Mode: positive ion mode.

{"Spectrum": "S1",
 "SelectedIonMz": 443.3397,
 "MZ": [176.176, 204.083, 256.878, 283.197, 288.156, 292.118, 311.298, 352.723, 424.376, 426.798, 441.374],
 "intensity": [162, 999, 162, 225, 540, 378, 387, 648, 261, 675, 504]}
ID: Tentative composition C23H48NaO6+. Another ion of the same compound would help confirm this. Observed at 7.0 min.

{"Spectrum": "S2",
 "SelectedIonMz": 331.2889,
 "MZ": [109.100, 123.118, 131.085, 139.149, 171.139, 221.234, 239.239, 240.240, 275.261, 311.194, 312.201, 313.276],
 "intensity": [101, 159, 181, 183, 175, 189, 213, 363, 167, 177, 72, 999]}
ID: Precursor loses H2O to 313.276. Fragments with one fitting formula: 139.149 C10H19+, 123.118 C9H15+. Observed at 7.1 min.

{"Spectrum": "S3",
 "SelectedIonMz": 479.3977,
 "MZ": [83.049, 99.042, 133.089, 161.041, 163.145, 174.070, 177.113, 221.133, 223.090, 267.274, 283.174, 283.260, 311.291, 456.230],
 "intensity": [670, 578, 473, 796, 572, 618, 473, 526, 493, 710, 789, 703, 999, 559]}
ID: Tentative composition C26H55O7+. A better scan would help confirm this. Much of the strong signal is not assigned to this ion. Observed at 7.4 min.

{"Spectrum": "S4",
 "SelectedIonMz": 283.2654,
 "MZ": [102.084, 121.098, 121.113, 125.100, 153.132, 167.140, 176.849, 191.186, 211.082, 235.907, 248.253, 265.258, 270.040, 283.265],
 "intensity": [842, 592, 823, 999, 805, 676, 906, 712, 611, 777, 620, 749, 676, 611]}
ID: Tentative composition C18H35O2+. A better scan would help confirm this. Much of the strong signal is not assigned to this ion. Observed at 7.8 min.

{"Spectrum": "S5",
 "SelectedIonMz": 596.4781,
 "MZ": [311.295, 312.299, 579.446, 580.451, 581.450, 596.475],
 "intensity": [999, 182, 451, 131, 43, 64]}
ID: Tentative composition C31H66NO9+. Observed at 7.9 min.
Peak assignments: 596.475 C31H66NO9+ precursor | 579.446 C31H63O9+ | 311.295 C20H39O2+
Candidates for C31H62O9 [M+NH4]+, with the chance of each: CCCCCCCCCCCCCCCCCC(=O)OCCOCC(COCCOCCOCCO)OCCO (in silico), p=0.10 | CCCCCCCCCCCCCCCCCC(=O)OCCOCC(O)COCCOCCOCCOCCO (in silico), p=0.03 | not listed, p=0.87

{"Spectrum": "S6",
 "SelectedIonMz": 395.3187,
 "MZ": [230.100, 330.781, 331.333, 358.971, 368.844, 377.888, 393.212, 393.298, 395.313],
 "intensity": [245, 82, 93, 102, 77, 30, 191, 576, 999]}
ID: Tentative composition C24H43O4+. A better scan would help confirm this. Observed at 8.1 min.

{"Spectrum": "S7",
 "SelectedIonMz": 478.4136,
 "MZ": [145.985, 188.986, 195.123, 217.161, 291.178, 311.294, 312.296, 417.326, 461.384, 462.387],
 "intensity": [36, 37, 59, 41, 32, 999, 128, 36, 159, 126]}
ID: The ion is C26H56NO6+. Much of the strong signal is not assigned to this ion. Observed at 8.2 min.

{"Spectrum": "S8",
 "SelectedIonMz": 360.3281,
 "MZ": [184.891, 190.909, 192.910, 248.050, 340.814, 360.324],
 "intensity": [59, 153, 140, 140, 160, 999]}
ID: Tentative composition C22H43NNaO+. Another ion of the same compound would help confirm this. Observed at 8.4 min.

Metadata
Organism or sample type: Homo sapiens
Instrument: maXis
Sample: extract: ethanol-water 1:1; clinical group: healthy; material: facial skin swab; method: C18 reverse phase, ESI positive, maXis
Title: Shiseido skin samples
